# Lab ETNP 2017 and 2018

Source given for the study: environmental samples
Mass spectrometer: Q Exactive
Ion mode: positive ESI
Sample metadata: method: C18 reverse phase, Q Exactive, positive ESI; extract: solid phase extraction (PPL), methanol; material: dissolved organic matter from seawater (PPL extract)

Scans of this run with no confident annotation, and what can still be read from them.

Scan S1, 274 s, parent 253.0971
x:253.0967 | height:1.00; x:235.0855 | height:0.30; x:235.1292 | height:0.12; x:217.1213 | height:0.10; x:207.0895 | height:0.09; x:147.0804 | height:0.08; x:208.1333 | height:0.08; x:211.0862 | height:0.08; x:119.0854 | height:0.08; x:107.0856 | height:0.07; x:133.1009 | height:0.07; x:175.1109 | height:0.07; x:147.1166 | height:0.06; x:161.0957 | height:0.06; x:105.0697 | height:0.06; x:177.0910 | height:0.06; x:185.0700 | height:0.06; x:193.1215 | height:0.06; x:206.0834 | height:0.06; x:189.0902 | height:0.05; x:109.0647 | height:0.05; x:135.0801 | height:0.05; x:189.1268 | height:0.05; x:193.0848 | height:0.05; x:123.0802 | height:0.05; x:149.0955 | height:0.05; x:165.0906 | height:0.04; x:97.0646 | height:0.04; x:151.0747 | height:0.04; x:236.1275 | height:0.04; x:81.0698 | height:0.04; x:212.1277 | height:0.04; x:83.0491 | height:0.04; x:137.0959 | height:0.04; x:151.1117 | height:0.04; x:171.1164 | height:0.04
Composition C15H13N2O2+; not identified further. This scan alone may not settle the call.

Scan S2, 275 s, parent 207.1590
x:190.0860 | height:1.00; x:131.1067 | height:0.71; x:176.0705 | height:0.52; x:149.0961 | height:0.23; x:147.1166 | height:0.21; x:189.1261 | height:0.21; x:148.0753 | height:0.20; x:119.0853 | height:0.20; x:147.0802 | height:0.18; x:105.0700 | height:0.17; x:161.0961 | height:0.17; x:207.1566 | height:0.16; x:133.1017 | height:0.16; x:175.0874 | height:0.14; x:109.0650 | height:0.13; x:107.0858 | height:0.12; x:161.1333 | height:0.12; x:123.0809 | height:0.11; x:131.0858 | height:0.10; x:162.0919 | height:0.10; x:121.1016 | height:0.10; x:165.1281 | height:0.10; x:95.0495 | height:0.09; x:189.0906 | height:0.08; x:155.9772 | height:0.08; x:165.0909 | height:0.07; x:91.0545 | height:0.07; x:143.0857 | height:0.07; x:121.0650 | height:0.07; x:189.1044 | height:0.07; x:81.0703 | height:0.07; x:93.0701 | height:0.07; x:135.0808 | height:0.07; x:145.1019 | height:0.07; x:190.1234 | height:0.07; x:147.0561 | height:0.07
Ion formula probably C10H23O4+.

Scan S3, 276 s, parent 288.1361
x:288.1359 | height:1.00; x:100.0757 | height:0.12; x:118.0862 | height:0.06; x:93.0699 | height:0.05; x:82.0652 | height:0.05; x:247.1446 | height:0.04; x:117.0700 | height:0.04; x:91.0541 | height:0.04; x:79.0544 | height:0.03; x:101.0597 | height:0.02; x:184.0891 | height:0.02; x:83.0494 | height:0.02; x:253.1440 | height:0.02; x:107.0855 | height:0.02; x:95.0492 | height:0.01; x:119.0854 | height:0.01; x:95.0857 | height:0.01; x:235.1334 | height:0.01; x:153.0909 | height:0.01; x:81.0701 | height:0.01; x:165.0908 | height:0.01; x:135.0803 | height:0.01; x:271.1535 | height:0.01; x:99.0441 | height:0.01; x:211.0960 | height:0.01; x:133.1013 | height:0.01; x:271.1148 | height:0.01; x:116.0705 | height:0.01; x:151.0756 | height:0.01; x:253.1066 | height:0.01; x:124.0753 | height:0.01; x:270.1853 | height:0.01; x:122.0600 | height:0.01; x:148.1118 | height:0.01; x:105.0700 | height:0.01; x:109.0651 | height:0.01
By mass alone: 153.0909 C9H13O2+, 151.0756 C9H11O2+, 135.0803 C9H11O+, 133.1013 C10H13+, 119.0854 C9H11+, 118.0862 C5H12NO2+, 117.0700 C9H9+, 116.0705 C5H10NO2+, 107.0855 C8H11+, 101.0597 C5H9O2+, 100.0757 C5H10NO+, 99.0441 C5H7O2+, 95.0857 C7H11+, 95.0492 C6H7O+, 93.0699 C7H9+, 91.0541 C7H7+, 83.0494 C5H7O+, 82.0652 C5H8N+, 81.0701 C6H9+, 79.0544 C6H7+. Possible markers: 91.0541 (benzyl or tropylium). Formula candidates: C14H23ClNO3+, score 0.19.

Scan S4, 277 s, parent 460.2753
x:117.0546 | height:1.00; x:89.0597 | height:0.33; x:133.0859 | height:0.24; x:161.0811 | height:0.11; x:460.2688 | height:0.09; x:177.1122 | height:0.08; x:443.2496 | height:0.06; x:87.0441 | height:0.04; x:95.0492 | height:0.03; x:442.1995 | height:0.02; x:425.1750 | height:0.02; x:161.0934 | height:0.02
Likely COC(=O)COCCOCCOCCOCCOCCOCCOCCOCCO (C19H38O11, [M+NH4]+). Likely class: Carboxylic acids and derivatives.
Fragment ions: 443.2496 C19H39O11+ loss of NH3; 177.1122 C8H17O4+ (*CCOCCOCCOCCO); 161.0811 C7H13O4+; 133.0859 C6H13O3+ (*CCOCCOCCO); 117.0546 C5H9O3+; 89.0597 C4H9O2+ (*CCOCCO)
Structure candidates for C19H38O11 [M+NH4]+, most likely first: 0.73 COC(=O)COCCOCCOCCOCCOCCOCCOCCOCCO; 0.05 O=C(O)CCOCCOCCOCCOCCOCCOCCOCCOCCO; 0.22 none of these

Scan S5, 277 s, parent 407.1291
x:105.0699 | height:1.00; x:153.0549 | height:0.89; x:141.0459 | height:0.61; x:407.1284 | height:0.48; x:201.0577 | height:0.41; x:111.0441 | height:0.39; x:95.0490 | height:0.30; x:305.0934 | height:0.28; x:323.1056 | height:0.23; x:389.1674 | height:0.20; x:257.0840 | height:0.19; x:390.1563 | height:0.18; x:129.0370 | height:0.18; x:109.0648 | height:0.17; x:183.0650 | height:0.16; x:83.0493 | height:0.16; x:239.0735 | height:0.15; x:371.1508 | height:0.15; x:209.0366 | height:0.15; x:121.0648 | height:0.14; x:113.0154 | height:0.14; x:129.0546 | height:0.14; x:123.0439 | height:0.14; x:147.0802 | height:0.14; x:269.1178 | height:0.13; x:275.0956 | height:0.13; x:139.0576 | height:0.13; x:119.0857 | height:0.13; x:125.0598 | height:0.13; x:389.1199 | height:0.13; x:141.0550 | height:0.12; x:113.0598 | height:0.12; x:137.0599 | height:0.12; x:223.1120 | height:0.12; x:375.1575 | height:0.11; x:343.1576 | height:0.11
Reads as calcium adduct ion (CaC15H29NO7S+).

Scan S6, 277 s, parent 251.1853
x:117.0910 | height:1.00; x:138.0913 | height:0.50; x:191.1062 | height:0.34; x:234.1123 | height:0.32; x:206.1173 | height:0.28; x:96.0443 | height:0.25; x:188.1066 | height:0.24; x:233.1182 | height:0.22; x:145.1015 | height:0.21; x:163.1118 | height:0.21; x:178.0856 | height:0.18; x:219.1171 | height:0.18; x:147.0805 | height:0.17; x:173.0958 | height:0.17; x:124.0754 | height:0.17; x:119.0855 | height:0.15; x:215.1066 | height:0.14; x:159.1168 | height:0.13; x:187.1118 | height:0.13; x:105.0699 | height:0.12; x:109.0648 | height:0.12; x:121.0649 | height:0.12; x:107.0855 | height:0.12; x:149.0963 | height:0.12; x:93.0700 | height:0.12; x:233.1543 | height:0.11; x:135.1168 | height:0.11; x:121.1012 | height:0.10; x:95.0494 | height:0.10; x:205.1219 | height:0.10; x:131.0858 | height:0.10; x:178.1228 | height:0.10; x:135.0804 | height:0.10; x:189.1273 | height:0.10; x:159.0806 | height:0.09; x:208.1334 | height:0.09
By mass alone: 138.0913 C8H12NO+, 124.0754 C7H10NO+, 117.0910 C6H13O2+, 96.0443 C5H6NO+.

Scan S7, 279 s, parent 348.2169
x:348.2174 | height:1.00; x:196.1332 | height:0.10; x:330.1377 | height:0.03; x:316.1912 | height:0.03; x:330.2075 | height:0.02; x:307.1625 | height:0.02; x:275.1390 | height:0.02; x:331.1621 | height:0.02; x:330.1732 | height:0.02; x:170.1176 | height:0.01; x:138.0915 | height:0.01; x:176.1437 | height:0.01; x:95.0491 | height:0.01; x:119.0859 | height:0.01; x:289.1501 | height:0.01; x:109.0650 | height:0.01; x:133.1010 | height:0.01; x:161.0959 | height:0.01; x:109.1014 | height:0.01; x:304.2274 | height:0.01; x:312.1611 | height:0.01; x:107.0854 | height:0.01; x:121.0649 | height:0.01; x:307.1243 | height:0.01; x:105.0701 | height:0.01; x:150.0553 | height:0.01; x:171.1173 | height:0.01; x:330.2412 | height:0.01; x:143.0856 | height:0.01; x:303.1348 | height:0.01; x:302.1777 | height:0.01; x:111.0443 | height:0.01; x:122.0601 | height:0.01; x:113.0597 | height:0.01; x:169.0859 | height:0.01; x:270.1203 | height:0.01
C20H30NO4+; most likely C20H29NO4 as [M+H]+. No structure assigned.
Fragment ions: 348.2174 precursor; 316.1912 C19H26NO3+ loss of CH4O; 304.2274 C19H30NO2+ loss of CO2; 196.1332 C11H18NO2+ loss of C9H12O2; 176.1437 C12H18N+ loss of C8H12O4; 171.1173 C13H15+ loss of C7H15NO4; 170.1176 C9H16NO2+ loss of C11H14O2; 169.0859 C9H13O3+ loss of C11H17NO; 161.0959 C11H13O+ loss of C9H17NO3; 150.0553 C8H8NO2+ loss of C12H22O2; 143.0856 C11H11+; 138.0915 C8H12NO+; 133.1010 C10H13+; 122.0601 C7H8NO+; 121.0649 C8H9O+; 119.0859 C9H11+; 113.0597 C6H9O2+; 111.0443 C6H7O2+; 109.1014 C8H13+; 109.0650 C7H9O+; 107.0854 C8H11+; 105.0701 C8H9+; 95.0491 C6H7O+

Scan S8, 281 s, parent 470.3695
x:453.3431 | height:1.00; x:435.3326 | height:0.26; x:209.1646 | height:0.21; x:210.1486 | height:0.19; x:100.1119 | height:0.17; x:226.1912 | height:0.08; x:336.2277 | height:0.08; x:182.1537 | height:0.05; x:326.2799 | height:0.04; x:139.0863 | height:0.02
[M+NH4]+ of C24H44N4O4; best candidate, uncertain: O=C1CCCCC(=O)NCCCCCCNC(=O)CCCCC(=O)NCCCCCCN1. Likely class: Lactams.
Fragment ions: 453.3431 C24H45N4O4+ loss of NH3; 435.3326 C24H43N4O3+ loss of H2O + NH3; 326.2799 C18H36N3O2+ loss of C6H12N2O2; 226.1912 C12H24N3O+; 210.1486 C12H20NO2+; 209.1646 C12H21N2O+; 182.1537 C11H20NO+; 100.1119 C6H14N+
Structure candidates for C24H44N4O4 [M+NH4]+, most likely first: 0.68 O=C1CCCCC(=O)NCCCCCCNC(=O)CCCCC(=O)NCCCCCCN1; 0.32 none of these

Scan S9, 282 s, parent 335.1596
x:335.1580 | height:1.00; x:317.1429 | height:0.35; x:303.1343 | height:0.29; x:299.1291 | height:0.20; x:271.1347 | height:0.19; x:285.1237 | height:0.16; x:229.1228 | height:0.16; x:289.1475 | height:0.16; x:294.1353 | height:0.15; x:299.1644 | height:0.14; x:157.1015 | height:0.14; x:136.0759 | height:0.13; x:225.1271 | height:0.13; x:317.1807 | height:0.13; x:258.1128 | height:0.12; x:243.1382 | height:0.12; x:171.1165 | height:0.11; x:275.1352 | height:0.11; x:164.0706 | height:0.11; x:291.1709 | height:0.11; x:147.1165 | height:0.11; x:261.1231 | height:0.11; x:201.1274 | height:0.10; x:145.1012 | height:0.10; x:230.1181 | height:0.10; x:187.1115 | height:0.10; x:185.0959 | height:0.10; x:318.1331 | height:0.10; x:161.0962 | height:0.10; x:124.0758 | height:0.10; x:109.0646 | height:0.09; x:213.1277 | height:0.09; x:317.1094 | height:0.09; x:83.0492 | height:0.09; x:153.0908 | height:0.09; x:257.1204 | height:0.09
Mass differences fit NH3 to 318.1331, CH4O to 303.1343, CO2 to 291.1709. By mass alone: 171.1165 C13H15+, 157.1015 C12H13+, 147.1165 C11H15+, 145.1012 C11H13+, 136.0759 C8H10NO+, 124.0758 C7H10NO+, 109.0646 C7H9O+, 83.0492 C5H7O+. Possible markers: 136.0759 (tyrosine immonium).

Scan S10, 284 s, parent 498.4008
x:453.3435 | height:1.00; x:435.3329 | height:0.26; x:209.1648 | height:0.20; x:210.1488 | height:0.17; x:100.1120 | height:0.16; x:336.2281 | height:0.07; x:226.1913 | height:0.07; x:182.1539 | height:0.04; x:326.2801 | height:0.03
Ion formula probably C25H56NO8+. This spectrum alone may not be enough to confirm it.
Fragment ions: 453.3435 C23H49O8+ loss of C2H7N; 435.3329 C23H47O7+ loss of C2H9NO; 210.1488 C12H20NO2+; 182.1539 C11H20NO+
Structure candidates for C25H52O8 [M+NH4]+, most likely first: 0.35 CCCCCCCCCCCOCCOCCOCCOCCOCCOCCOCCO; 0.65 none of these

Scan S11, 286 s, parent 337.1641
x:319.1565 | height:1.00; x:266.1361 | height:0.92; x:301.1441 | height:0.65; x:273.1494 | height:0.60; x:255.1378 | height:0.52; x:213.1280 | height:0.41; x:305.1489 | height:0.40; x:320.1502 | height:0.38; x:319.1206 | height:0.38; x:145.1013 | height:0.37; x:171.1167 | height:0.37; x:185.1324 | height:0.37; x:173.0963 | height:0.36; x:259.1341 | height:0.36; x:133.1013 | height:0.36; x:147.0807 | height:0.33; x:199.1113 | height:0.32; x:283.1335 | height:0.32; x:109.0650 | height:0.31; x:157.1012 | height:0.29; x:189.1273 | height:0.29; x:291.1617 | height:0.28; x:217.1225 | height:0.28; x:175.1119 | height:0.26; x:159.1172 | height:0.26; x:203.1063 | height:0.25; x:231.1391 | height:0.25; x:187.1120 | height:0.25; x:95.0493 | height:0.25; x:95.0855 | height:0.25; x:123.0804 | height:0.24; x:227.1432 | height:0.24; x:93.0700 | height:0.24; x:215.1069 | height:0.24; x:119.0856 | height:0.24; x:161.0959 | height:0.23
Mass differences fit 2 H2O to 301.1441, 3 H2O to 283.1335, C6H10O5 to 175.1119, C6H12O6 to 157.1012. By mass alone: 171.1167 C13H15+, 159.1172 C12H15+, 157.1012 C12H13+, 145.1013 C11H13+, 133.1013 C10H13+, 123.0804 C8H11O+, 119.0856 C9H11+, 109.0650 C7H9O+, 95.0855 C7H11+, 95.0493 C6H7O+, 93.0700 C7H9+.

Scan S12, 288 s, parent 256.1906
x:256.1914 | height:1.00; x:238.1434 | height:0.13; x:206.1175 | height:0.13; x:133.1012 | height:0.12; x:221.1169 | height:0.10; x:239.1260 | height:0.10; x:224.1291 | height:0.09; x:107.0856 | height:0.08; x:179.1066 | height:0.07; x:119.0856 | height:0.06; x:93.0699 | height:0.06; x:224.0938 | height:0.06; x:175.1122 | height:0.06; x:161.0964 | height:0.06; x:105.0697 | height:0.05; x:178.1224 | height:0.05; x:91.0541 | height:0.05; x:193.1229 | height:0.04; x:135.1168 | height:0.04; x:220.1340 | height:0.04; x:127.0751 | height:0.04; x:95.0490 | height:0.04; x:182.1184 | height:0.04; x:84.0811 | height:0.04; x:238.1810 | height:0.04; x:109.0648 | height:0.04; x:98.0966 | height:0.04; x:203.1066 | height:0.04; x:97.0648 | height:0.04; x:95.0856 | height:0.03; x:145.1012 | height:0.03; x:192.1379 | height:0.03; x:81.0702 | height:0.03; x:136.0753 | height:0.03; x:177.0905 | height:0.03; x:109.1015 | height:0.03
Ion formula probably C14H26NO3+.
Fragment ions: 256.1914 precursor; 238.1810 C14H24NO2+ loss of H2O; 193.1229 C12H17O2+ loss of C2H9NO; 192.1379 C12H18NO+ loss of C2H8O2; 182.1184 C10H16NO2+ loss of C4H10O; 179.1066 C11H15O2+ loss of C3H11NO; 178.1224 C11H16NO+ loss of C3H10O2; 175.1122 C12H15O+ loss of C2H11NO2; 161.0964 C11H13O+ loss of C3H13NO2; 145.1012 C11H13+ loss of C3H13NO3; 136.0753 C8H10NO+ loss of C6H16O2; 135.1168 C10H15+ loss of C4H11NO3; 133.1012 C10H13+ loss of C4H13NO3; 127.0751 C7H11O2+ loss of C7H15NO; 119.0856 C9H11+ loss of C5H15NO3; 109.1015 C8H13+ loss of C6H13NO3; 109.0648 C7H9O+ loss of C7H17NO2; 107.0856 C8H11+ loss of C6H15NO3; 105.0697 C8H9+ loss of C6H17NO3; 98.0966 C6H12N+ loss of C8H14O3; 97.0648 C6H9O+ loss of C8H17NO2; 95.0856 C7H11+ loss of C7H15NO3; 95.0490 C6H7O+ loss of C8H19NO2; 93.0699 C7H9+ loss of C7H17NO3; 91.0541 C7H7+ loss of C7H19NO3; 84.0811 C5H10N+ loss of C9H16O3; 81.0702 C6H9+ loss of C8H17NO3

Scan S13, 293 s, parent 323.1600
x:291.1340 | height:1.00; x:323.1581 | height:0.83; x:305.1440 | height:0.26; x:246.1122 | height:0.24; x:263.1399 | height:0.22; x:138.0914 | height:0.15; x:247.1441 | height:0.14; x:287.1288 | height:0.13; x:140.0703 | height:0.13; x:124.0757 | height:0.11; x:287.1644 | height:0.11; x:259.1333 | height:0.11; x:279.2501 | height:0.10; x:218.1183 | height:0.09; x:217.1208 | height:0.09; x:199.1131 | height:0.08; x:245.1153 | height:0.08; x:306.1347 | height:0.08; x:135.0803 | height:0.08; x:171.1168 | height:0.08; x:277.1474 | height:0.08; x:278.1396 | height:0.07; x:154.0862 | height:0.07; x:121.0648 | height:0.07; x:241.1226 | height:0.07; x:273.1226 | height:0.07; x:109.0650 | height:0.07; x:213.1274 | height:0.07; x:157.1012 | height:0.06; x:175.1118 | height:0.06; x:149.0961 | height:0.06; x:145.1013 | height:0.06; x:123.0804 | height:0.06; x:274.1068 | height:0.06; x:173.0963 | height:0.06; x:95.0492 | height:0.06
Mass differences fit CH4O to 291.1340, C2H4O2 to 263.1399. Formula candidates: C16H23N2O5+, score 0.52. Top candidate: [M+H]+ of C16H22N2O5. Assuming C16H23N2O5+: assigned ions: 291.1340 C15H19N2O4+, 278.1396 C15H20NO4+, 274.1068 C15H16NO4+, 273.1226 C15H17N2O3+, 263.1399 C14H19N2O3+, 247.1441 C14H19N2O2+, 246.1122 C14H16NO3+, 218.1183 C13H16NO2+, 213.1274 C15H17O+, 175.1118 C12H15O+, 173.0963 C12H13O+, 171.1168 C13H15+, 157.1012 C12H13+, 154.0862 C8H12NO2+, 149.0961 C10H13O+, 145.1013 C11H13+, 140.0703 C7H10NO2+, 138.0914 C8H12NO+, 135.0803 C9H11O+, 124.0757 C7H10NO+, 123.0804 C8H11O+, 121.0648 C8H9O+, 109.0650 C7H9O+, 95.0492 C6H7O+.

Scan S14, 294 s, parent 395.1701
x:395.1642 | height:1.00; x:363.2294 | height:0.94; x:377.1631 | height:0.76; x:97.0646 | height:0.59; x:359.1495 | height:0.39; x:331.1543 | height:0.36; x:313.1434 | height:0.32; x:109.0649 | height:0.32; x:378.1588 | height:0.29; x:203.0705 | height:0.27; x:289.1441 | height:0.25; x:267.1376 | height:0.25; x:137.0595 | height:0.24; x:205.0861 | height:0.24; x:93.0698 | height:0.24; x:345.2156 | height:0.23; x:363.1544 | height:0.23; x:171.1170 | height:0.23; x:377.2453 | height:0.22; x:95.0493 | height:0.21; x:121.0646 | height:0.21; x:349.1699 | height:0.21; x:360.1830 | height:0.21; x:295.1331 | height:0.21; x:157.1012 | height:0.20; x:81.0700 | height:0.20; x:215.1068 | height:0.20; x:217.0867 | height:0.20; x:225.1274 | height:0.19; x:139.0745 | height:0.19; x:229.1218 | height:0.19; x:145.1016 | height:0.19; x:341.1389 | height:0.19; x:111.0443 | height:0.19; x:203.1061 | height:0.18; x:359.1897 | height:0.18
Mass differences fit 2 H2O to 359.1495, 3 H2O to 341.1389, CH2O2 + H2O to 331.1543, C6H12O6 to 215.1068. By mass alone: 171.1170 C13H15+, 157.1012 C12H13+, 145.1016 C11H13+, 121.0646 C8H9O+, 111.0443 C6H7O2+, 109.0649 C7H9O+, 97.0646 C6H9O+, 95.0493 C6H7O+, 93.0698 C7H9+, 81.0700 C6H9+.

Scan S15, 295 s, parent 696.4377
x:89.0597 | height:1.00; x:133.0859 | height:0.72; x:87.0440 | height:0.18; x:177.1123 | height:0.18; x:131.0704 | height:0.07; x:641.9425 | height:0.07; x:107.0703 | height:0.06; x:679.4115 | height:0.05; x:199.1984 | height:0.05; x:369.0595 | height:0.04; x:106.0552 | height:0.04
Likely HO-PEG15-OH, OCCOCCOCCOCCOCCOCCOCCOCCOCCOCCOCCOCCOCCOCCOCCO (C30H62O16, [M+NH4]+).
Fragment ions: 679.4115 C30H63O16+ loss of NH3; 177.1123 C8H17O4+ (*CCOCCOCCOCCO); 133.0859 C6H13O3+ (*CCOCCOCCO); 131.0704 C6H11O3+; 107.0703 C4H11O3+ (*OCCOCCO); 89.0597 C4H9O2+ (*CCOCCO); 87.0440 C4H7O2+
Structure candidates for C30H62O16 [M+NH4]+, most likely first: 0.89 HO-PEG15-OH, OCCOCCOCCOCCOCCOCCOCCOCCOCCOCCOCCOCCOCCOCCOCCO; 0.11 none of these
